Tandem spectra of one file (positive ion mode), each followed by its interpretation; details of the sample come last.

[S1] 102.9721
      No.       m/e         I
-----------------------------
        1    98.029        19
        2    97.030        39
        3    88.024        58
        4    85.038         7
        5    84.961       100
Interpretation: Likely inorganic or metal-containing ion. This scan alone may not settle the call. Confidence 0.77. It comes off at 0.9 min.

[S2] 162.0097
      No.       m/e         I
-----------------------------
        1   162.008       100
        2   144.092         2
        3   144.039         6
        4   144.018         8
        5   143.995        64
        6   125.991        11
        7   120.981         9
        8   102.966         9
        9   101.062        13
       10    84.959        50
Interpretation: Likely inorganic or metal-containing ion. Confidence 0.80. It comes off at 0.9 min.

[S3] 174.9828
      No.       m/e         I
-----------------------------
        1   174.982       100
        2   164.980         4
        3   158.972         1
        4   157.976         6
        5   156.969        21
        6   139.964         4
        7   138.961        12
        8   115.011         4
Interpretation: Likely inorganic or metal-containing ion. This scan alone may not settle the call. Confidence 0.77. It comes off at 0.9 min.

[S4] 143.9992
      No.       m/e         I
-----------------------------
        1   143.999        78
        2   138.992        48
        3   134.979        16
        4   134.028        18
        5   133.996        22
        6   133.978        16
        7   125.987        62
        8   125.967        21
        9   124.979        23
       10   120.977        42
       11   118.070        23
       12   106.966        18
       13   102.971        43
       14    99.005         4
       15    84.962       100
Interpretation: Likely inorganic or metal-containing ion. Confidence 0.80. It comes off at 0.9 min.

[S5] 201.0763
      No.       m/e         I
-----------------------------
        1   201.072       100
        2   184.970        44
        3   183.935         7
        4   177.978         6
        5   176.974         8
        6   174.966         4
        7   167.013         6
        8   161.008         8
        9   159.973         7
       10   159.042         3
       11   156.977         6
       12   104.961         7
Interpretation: Likely inorganic or metal-containing ion. This scan alone may not settle the call. Confidence 0.77. It comes off at 0.9 min.

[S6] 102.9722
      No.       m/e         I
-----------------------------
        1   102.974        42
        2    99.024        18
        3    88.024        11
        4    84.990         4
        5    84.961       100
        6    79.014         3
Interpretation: Likely inorganic or metal-containing ion. This scan alone may not settle the call. Confidence 0.78. It comes off at 1.0 min.

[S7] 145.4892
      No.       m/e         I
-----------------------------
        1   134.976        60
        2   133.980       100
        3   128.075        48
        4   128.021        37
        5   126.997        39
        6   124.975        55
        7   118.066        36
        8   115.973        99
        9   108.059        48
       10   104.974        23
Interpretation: Likely inorganic or metal-containing ion. This scan alone may not settle the call. Confidence 0.65. It comes off at 1.0 min.

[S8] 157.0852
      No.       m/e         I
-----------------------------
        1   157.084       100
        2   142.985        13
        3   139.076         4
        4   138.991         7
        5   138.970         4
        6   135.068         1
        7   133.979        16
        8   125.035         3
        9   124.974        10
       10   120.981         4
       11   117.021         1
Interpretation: Likely inorganic or metal-containing ion. Confidence 0.80. It comes off at 1.0 min.

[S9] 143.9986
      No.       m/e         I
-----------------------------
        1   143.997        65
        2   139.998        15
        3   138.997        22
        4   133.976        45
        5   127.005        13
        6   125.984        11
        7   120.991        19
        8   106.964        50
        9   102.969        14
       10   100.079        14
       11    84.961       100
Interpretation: Likely inorganic or metal-containing ion. This scan alone may not settle the call. Confidence 0.62. It comes off at 1.0 min.

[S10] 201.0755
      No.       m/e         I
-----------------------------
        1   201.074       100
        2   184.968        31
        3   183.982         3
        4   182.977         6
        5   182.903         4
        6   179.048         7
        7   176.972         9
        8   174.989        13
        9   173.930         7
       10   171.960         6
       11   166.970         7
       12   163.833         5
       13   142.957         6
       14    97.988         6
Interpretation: Likely inorganic or metal-containing ion. This scan alone may not settle the call. Confidence 0.78. It comes off at 1.0 min.

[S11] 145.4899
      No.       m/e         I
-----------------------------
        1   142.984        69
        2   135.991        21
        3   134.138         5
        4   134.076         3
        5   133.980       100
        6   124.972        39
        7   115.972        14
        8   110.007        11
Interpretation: Likely inorganic or metal-containing ion. Confidence 0.80. It comes off at 1.0 min.

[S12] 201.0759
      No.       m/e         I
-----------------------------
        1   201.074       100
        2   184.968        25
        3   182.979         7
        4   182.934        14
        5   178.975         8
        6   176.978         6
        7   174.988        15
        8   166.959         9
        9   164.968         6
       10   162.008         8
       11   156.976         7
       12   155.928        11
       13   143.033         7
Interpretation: Likely inorganic or metal-containing ion. This scan alone may not settle the call. Confidence 0.76. It comes off at 1.0 min.

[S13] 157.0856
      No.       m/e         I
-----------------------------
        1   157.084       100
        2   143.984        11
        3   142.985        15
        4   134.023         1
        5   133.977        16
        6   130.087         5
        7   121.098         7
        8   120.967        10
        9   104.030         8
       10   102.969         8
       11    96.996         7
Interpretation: Likely inorganic or metal-containing ion. This scan alone may not settle the call. Confidence 0.62. It comes off at 1.0 min.

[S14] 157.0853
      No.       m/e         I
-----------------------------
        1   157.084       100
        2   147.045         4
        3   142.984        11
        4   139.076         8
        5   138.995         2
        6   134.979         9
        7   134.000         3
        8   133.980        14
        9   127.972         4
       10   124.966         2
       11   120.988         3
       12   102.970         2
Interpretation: Likely inorganic or metal-containing ion. This scan alone may not settle the call. Confidence 0.78. It comes off at 1.1 min.

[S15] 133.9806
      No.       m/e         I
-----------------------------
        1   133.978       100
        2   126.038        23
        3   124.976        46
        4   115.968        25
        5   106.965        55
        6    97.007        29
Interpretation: Likely inorganic or metal-containing ion. This scan alone may not settle the call. Confidence 0.78. It comes off at 1.1 min.

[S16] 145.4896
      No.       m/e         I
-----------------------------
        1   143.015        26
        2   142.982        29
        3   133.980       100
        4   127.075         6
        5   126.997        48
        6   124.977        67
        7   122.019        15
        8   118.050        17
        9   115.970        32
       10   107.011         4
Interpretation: Likely inorganic or metal-containing ion. Confidence 0.80. It comes off at 1.1 min.

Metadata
Mass spectrometer: maXis
Method: C18 reverse phase, ESI positive, maXis
Run type: blank
Project: Shiseido skin samples
